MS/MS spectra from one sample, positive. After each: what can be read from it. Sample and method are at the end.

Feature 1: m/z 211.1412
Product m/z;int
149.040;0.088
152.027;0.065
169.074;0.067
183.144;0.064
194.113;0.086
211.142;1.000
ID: Best ion formula, uncertain: C11H19N2O2+. This scan alone may not settle the call. Observed at 0.8 min.

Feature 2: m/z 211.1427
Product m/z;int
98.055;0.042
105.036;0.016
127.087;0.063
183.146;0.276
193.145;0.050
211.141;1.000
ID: Best ion formula, uncertain: C11H19N2O2+. Observed at 0.8 min.

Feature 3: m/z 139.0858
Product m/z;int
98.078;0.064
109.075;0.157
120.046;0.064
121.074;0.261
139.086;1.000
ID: The ion is C7H11N2O+. This scan alone may not settle the call. Observed at 0.8 min.

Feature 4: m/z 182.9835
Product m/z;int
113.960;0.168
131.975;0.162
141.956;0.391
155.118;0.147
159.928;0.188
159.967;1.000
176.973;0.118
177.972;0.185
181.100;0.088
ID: Likely inorganic or metal-containing ion. Confidence 0.80. Observed at 0.9 min.

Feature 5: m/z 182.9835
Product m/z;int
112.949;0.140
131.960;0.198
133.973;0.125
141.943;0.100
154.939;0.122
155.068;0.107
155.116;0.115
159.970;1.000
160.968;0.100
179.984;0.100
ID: Likely inorganic or metal-containing ion. This scan alone may not settle the call. Confidence 0.78. Observed at 0.9 min.

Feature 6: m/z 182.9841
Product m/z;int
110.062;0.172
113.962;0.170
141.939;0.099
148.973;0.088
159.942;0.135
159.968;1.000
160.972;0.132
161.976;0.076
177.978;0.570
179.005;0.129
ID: Likely inorganic or metal-containing ion. This scan alone may not settle the call. Confidence 0.78. Observed at 1.0 min.

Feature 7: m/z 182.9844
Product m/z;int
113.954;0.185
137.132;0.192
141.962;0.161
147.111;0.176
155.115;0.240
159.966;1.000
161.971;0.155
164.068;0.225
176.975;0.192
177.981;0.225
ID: Likely inorganic or metal-containing ion. This scan alone may not settle the call. Confidence 0.78. Observed at 1.1 min.

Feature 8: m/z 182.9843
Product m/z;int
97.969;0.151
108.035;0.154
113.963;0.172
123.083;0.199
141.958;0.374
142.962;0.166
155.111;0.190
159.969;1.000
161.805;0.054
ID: Likely inorganic or metal-containing ion. Confidence 0.80. Observed at 1.1 min.

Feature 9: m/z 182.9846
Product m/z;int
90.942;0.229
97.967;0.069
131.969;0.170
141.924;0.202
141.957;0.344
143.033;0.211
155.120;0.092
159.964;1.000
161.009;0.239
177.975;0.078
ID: Likely inorganic or metal-containing ion. This scan alone may not settle the call. Confidence 0.78. Observed at 1.1 min.

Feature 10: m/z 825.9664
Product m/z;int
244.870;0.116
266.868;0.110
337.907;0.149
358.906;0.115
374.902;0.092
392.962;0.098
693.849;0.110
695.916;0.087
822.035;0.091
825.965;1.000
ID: No annotation. Observed at 1.3 min.

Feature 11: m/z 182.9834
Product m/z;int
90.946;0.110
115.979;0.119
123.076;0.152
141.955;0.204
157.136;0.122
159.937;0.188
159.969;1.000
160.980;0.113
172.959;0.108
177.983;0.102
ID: Likely inorganic or metal-containing ion. Confidence 0.80. Observed at 1.3 min.

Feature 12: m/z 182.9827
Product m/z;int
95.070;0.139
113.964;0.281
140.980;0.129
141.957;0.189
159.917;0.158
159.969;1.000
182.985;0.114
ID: Likely inorganic or metal-containing ion. Confidence 0.80. Observed at 1.9 min.

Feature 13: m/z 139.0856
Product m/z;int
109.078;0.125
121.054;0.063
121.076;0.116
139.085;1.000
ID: Ion C7H11N2O+, likely [M+H]+ of C7H10N2O; structure open. Confidence 0.82. Observed at 2.0 min.
Peaks:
m/z 139.085 C7H11N2O+ precursor
m/z 121.076 C7H9N2+ loss of H2O
Possible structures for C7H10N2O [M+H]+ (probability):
4,4a,5,8-tetrahydro-2H-pyrido[2,3-d][1,3]oxazine, C1=CNC2=NCOCC2C1: 0.37
not listed: 0.63

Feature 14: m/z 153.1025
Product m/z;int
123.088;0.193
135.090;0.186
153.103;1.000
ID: Best ion formula, uncertain: C8H13N2O+. This scan alone may not settle the call. Observed at 2.0 min.

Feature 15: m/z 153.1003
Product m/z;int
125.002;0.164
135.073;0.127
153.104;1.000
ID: Best ion formula, uncertain: C8H13N2O+. This scan alone may not settle the call. Observed at 2.1 min.

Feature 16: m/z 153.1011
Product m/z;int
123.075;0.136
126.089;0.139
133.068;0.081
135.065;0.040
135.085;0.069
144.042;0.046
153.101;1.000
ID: Best ion formula, uncertain: C8H13N2O+. This scan alone may not settle the call. Observed at 2.1 min.

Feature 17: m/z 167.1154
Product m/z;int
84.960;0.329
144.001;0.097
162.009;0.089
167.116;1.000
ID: Best ion formula, uncertain: C9H15N2O+. This scan alone may not settle the call. Observed at 2.2 min.

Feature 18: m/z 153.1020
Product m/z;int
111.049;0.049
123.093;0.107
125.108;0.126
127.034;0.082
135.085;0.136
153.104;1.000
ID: Best ion formula, uncertain: C8H13N2O+. This scan alone may not settle the call. Observed at 2.6 min.

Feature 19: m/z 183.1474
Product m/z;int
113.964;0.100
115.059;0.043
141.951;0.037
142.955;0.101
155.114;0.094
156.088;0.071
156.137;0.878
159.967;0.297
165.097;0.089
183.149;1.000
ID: Ion C10H19N2O+, likely [M+H]+ of C10H18N2O; structure open. Confidence 0.85. Observed at 3.3 min.
Peaks:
m/z 183.149 C10H19N2O+ precursor
m/z 156.137 C9H18NO+ loss of HCN

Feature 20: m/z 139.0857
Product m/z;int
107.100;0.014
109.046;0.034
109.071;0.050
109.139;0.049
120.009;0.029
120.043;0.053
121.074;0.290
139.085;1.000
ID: Ion C7H11N2O+, likely [M+H]+ of C7H10N2O; structure open. This scan alone may not settle the call. Confidence 0.87. Observed at 3.7 min.
Peaks:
m/z 139.085 C7H11N2O+ precursor
m/z 121.074 C7H9N2+ loss of H2O
Possible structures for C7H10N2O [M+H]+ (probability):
2-(3-methylpyrazin-2-yl)ethanol, Cc1nccnc1CCO: 0.27
2-(6-methylpyrazin-2-yl)ethanol, Cc1cncc(CCO)n1: 0.19
2-(5-methylpyrazin-2-yl)ethanol, Cc1cnc(CCO)cn1: 0.04
3-(2-methyl-1H-imidazol-5-yl)prop-2-en-1-ol, Cc1ncc(C=CCO)[nH]1: 0.03
not listed: 0.47

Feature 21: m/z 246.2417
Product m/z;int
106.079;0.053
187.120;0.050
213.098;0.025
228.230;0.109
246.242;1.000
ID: Best ion formula, uncertain: C14H32NO2+. Observed at 4.0 min.

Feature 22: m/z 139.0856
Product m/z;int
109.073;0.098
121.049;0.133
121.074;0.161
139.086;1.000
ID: The ion is C7H11N2O+. This scan alone may not settle the call. Observed at 5.3 min.

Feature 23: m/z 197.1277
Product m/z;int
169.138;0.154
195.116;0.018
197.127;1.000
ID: The ion is C10H17N2O2+. This scan alone may not settle the call. Observed at 5.7 min.

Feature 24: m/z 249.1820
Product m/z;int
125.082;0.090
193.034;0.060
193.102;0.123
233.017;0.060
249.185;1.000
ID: The ion is C16H25O2+. This scan alone may not settle the call. Observed at 6.0 min.

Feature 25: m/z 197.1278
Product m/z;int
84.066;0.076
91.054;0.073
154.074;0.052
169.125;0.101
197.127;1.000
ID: Best ion formula, uncertain: C10H17N2O2+. Confidence 0.54. Observed at 6.1 min.
Peaks:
m/z 197.127 C10H17N2O2+ precursor
m/z 91.054 C7H7+ loss of C3H10N2O2
Possible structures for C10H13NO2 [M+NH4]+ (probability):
phenprobamate, NC(=O)OCCCc1ccccc1: 0.30
not listed: 0.70

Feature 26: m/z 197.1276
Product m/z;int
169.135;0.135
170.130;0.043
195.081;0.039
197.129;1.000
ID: Best ion formula, uncertain: C10H17N2O2+. This scan alone may not settle the call. Observed at 6.2 min.

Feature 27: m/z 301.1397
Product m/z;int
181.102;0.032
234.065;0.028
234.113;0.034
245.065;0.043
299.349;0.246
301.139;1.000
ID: Best ion formula, uncertain: C16H22NaO4+. This scan alone may not settle the call. Observed at 6.3 min.

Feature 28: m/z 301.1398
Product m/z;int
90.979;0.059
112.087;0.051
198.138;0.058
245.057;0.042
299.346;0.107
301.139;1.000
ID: Best ion formula, uncertain: C16H22NaO4+. Confidence 0.54. Observed at 6.3 min.
Peaks:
m/z 301.139 C16H22NaO4+ precursor
m/z 90.979 C3NaO2+
Possible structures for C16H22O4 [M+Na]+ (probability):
Dibutyl phthalate, CCCCOC(=O)c1ccccc1C(=O)OCCCC: 0.11
not listed: 0.89

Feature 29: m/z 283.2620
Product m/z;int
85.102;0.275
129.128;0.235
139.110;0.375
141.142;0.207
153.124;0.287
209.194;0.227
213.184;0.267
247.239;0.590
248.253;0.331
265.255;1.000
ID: Ion C18H35O2+, likely [M+H]+ of C18H34O2; structure open. Observed at 6.3 min.

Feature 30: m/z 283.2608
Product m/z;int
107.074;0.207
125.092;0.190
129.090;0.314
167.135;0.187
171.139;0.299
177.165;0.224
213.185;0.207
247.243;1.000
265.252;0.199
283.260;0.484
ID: Ion C18H35O2+, likely [M+H]+ of C18H34O2; structure open. Confidence 0.86. Observed at 6.4 min.
Peaks:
m/z 283.260 C18H35O2+ precursor
m/z 265.252 C18H33O+ loss of H2O
m/z 247.243 C18H31+ loss of 2 H2O
m/z 213.185 C13H25O2+ loss of C5H10
m/z 171.139 C10H19O2+ loss of C8H16
m/z 129.090 C7H13O2+ loss of C11H22
Possible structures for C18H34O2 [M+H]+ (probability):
5-tetradecyloxolan-2-one, CCCCCCCCCCCCCCC1CCC(=O)O1: 0.10
15-butyl-oxacyclopentadecan-2-one, CCCCC1CCCCCCCCCCCCC(=O)O1: 0.06
11-octyl-oxacycloundecan-2-one, CCCCCCCCC1CCCCCCCCC(=O)O1: 0.04
13-hexyl-oxacyclotridecan-2-one, CCCCCCC1CCCCCCCCCCC(=O)O1: 0.04
not listed: 0.76

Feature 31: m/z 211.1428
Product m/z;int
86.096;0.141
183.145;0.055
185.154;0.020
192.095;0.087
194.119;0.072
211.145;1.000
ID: Ion C11H19N2O2+, likely [M+H]+ of C11H18N2O2; structure open. Confidence 0.78. Observed at 6.4 min.
Peaks:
m/z 211.145 C11H19N2O2+ precursor
m/z 194.119 C11H16NO2+ loss of NH3
m/z 86.096 C5H12N+ loss of C6H7NO2
Possible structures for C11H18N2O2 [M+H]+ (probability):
Cyclo(proline-leucine), CC(C)CC1NC(=O)C2CCCN2C1=O: 0.36
not listed: 0.64

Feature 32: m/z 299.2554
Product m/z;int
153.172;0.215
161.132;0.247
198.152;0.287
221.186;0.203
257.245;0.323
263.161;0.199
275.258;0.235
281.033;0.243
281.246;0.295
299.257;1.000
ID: The ion is C18H35O3+. This scan alone may not settle the call. Observed at 6.5 min.

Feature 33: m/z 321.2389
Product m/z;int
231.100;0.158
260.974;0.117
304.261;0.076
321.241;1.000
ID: Best ion formula, uncertain: C18H34NaO3+. This ion alone may not settle the call. Observed at 6.5 min.

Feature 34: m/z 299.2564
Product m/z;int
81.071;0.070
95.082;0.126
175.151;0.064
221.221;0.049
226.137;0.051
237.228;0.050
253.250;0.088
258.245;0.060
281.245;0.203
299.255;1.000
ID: Ion C18H35O3+, likely [M+H]+ of C18H34O3; structure open. Observed at 6.6 min.

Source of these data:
Instrument: maXis
Run type: blank
Study: Staphylococcus healthy skin isolates
Repository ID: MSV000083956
